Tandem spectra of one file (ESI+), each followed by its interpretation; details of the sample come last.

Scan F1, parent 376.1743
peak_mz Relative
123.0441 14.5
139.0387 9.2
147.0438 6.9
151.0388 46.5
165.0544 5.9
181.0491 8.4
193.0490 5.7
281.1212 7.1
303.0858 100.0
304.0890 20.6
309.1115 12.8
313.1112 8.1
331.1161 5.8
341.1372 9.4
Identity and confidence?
Ion C20H26NO6+, likely [M+NH4]+ of C20H22O6; structure open. Confidence 0.84. RT 114 s.
Peak formulas, by exact mass: 123.0441: C7H7O2+; 139.0387: C7H7O3+; 147.0438: C9H7O2+; 151.0388: C8H7O3+; 165.0544: C9H9O3+; 181.0491: C9H9O4+ (C11H17NO2 lost); 193.0490: C10H9O4+ (C10H17NO2 lost); 303.0858: C16H15O6+ (C4H11N lost); 309.1115: C19H17O4+ (CH9NO2 lost); 331.1161: C18H19O6+ (C2H7N lost); 341.1372: C20H21O5+ (H2O + NH3 lost)

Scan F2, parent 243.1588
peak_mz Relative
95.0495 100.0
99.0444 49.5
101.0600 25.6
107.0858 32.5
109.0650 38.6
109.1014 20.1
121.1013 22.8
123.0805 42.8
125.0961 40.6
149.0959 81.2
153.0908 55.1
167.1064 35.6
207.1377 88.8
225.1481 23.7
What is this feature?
Precursor loses H2O to 225.1481, 2 H2O to 207.1377. Small ions: 121.1013 C9H13+, 109.1014 C8H13+, 109.0650 C7H9O+, 107.0858 C8H11+, 101.0600 C5H9O2+, 99.0444 C5H7O2+, 95.0495 C6H7O+. No formula scored well. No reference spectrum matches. RT 122 s.

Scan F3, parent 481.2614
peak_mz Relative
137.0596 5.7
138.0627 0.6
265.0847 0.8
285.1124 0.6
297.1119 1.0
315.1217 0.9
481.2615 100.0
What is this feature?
[M+Na]+ of C20H42O11, probably decaethylene glycol, OCCOCCOCCOCCOCCOCCOCCOCCOCCOCCO. Class: Organooxygen compounds. Another ion of the same compound would help confirm this. Confidence 0.85. RT 134 s.
Peak formulas, by exact mass: 137.0596: C8H9O2+; 481.2615: C20H42NaO11+ (precursor)

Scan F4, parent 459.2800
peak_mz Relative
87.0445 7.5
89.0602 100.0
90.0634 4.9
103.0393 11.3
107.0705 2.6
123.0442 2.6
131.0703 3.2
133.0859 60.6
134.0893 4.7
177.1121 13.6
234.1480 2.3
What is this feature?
[M+H]+ of C20H42O11, probably decaethylene glycol, OCCOCCOCCOCCOCCOCCOCCOCCOCCOCCO. Class: Organooxygen compounds. Confidence 0.90. RT 135 s.
Peak formulas, by exact mass: 87.0445: C4H7O2+; 89.0602: C4H9O2+ (*CCOCCO); 103.0393: C4H7O3+; 133.0859: C6H13O3+ (*CCOCCOCCO); 177.1121: C8H17O4+ (*CCOCCOCCOCCO)
Candidates for C20H42O11 [M+H]+, with the chance of each: decaethylene glycol, OCCOCCOCCOCCOCCOCCOCCOCCOCCOCCO, p=90%; none of these, p=10%

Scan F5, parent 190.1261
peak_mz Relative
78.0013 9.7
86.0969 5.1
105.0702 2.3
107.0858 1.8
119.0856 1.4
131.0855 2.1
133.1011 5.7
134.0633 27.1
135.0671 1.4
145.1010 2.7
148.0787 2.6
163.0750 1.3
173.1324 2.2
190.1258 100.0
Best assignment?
Ion formula probably C9H20NOS+. Confidence 0.78. RT 210 s.
Peak formulas, by exact mass: 78.0013: CH4NOS+ (C8H16 lost); 86.0969: C5H12N+ (C4H8OS lost); 107.0858: C8H11+ (CH9NOS lost); 134.0633: C5H12NOS+ (C4H8 lost); 148.0787: C6H14NOS+ (C3H6 lost); 190.1258: C9H20NOS+ (precursor)

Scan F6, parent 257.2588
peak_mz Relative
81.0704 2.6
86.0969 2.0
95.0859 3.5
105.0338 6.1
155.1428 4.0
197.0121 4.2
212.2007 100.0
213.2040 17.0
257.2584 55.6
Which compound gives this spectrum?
[M+H]+ of C15H32N2O, probably N-[3-(dimethylamino)propyl]decanamide, CCCCCCCCCC(=O)NCCCN(C)C. Class: Fatty Acyls. Confidence 0.78. RT 224 s.
Peak formulas, by exact mass: 155.1428: C10H19O+ (*C(=O)CCCCCCCCC); 212.2007: C13H26NO+ (C2H7N lost); 257.2584: C15H33N2O+ (precursor)
Candidates for C15H32N2O [M+H]+, with the chance of each: N-[3-(dimethylamino)propyl]decanamide, CCCCCCCCCC(=O)NCCCN(C)C, p=78%; none of these, p=22%

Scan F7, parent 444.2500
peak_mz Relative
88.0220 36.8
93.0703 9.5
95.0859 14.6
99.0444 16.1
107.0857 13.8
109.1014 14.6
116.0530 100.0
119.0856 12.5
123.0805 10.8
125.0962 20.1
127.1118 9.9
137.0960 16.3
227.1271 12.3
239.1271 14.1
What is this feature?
Small ions: 137.0960 C9H13O+, 127.1118 C8H15O+, 119.0856 C9H11+, 109.1014 C8H13+, 107.0857 C8H11+, 99.0444 C5H7O2+, 95.0859 C7H11+, 93.0703 C7H9+. No formula scored well. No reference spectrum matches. RT 246 s.

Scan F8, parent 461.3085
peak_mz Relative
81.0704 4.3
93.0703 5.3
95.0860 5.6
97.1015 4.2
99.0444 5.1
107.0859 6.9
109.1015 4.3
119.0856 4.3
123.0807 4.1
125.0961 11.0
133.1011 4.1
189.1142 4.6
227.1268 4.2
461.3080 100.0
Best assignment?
Ion C22H46NaO8+, likely [M+Na]+ of C22H46O8; structure open. Another ion of the same compound would help confirm this. Confidence 0.88. RT 290 s.
Peak formulas, by exact mass: 81.0704: C6H9+; 93.0703: C7H9+; 95.0860: C7H11+; 97.1015: C7H13+; 99.0444: C5H7O2+; 107.0859: C8H11+; 109.1015: C8H13+; 119.0856: C9H11+; 133.1011: C10H13+; 227.1268: C12H19O4+; 461.3080: C22H46NaO8+ (precursor)

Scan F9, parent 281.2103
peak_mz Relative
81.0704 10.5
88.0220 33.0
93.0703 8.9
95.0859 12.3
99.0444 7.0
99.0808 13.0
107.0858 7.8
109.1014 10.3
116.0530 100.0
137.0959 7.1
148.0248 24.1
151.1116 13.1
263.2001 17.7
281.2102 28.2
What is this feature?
Ion C17H29O3+, likely [M+H]+ of C17H28O3; structure open. Some main peaks are unassigned, so the spectrum may be mixed. RT 297 s.

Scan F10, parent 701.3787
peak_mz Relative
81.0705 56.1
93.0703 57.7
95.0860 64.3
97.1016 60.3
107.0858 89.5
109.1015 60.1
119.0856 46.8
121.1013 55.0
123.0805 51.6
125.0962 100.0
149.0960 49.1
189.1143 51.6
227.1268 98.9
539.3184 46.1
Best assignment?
Small ions: 149.0960 C10H13O+, 121.1013 C9H13+, 119.0856 C9H11+, 109.1015 C8H13+, 107.0858 C8H11+, 97.1016 C7H13+, 95.0860 C7H11+, 93.0703 C7H9+, 81.0705 C6H9+. Candidate ion formulas, none certain: C41H53N2O8+ (100% of fragment height). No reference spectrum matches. RT 301 s.

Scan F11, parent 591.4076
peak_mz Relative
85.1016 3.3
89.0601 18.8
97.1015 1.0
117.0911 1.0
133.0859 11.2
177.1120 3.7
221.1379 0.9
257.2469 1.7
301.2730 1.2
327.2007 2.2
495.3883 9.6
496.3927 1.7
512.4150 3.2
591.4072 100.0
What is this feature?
Tentatively CCCCCCCCCCCOCCOCCOCCOCCOCCOCCOCCOCCOCCO or a related isomer (C29H60O10, [M+Na]+). Class: Organooxygen compounds. Another ion of the same compound would help confirm this. Confidence 0.57. RT 323 s.
Peak formulas, by exact mass: 85.1016: C6H13+; 89.0601: C4H9O2+; 97.1015: C7H13+; 117.0911: C6H13O2+; 133.0859: C6H13O3+; 177.1120: C8H17O4+; 221.1379: C10H21O5+; 257.2469: C16H33O2+; 301.2730: C18H37O3+; 327.2007: C14H31O8+; 495.3883: C26H55O8+ (C3H5NaO2 lost); 591.4072: C29H60NaO10+ (precursor)

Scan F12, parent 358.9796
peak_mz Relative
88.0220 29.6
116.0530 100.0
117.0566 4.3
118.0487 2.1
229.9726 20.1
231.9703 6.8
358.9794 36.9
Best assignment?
Probably not a sample metabolite as such: aluminium adduct ion, AlC15H8O7S+. Confidence 0.62. RT 331 s.

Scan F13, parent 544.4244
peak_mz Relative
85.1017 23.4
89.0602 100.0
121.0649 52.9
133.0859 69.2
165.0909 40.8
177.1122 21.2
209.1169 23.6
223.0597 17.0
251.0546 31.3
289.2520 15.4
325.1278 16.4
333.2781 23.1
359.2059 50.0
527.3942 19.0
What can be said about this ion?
Small ions: 133.0859 C6H13O3+, 121.0649 C8H9O+, 89.0602 C4H9O2+, 85.1017 C6H13+. Commonly read as 133.0859 (polyethylene glycol unit), 89.0602 (polyethylene glycol unit), though other structures fit. No formula scored well. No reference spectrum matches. RT 344 s.

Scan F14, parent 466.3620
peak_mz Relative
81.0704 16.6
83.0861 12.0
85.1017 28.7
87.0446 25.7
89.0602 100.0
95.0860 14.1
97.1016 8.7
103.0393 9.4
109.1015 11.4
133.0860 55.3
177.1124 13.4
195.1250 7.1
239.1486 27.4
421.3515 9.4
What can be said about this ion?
Small ions: 133.0860 C6H13O3+, 109.1015 C8H13+, 103.0393 C4H7O3+, 97.1016 C7H13+, 95.0860 C7H11+, 89.0602 C4H9O2+, 87.0446 C4H7O2+, 85.1017 C6H13+, 83.0861 C6H11+, 81.0704 C6H9+. Commonly read as 133.0860 (polyethylene glycol unit), 89.0602 (polyethylene glycol unit), though other structures fit. No formula scored well. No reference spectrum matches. RT 347 s.

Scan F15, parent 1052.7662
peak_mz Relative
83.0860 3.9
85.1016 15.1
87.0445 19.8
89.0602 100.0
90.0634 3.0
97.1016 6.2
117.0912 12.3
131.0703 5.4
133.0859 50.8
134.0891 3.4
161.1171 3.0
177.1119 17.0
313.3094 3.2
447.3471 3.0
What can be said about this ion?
Tentatively CCCCCCCCCCCCCCCCOCCOCCOCCOCCOCCOCCOCCOCCOCCOCCOCCOCCOCCOCCOCCOCCOCCOCCO or a related isomer (C52H106O19, [M+NH4]+). Class: Organooxygen compounds. Confidence 0.68. RT 355 s.
Peak formulas, by exact mass: 85.1016: C6H13+; 87.0445: C4H7O2+; 89.0602: C4H9O2+; 97.1016: C7H13+; 117.0912: C6H13O2+; 131.0703: C6H11O3+; 133.0859: C6H13O3+; 177.1119: C8H17O4+
Candidates for C52H106O19 [M+NH4]+, with the chance of each: CCCCCCCCCCCCCCCCOCCOCCOCCOCCOCCOCCOCCOCCOCCOCCOCCOCCOCCOCCOCCOCCOCCOCCO, p=68%; none of these, p=32%

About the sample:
Source given for the study: drinking fountain
Instrument: Q Exactive
Preparation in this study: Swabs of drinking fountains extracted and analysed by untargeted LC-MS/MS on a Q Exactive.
Material: drinking fountain swab
Setting: public drinking fountain
Project: Wide MS Course Human Habitat Group 5
Keywords: Metabolomics, Meta-metabolimcs
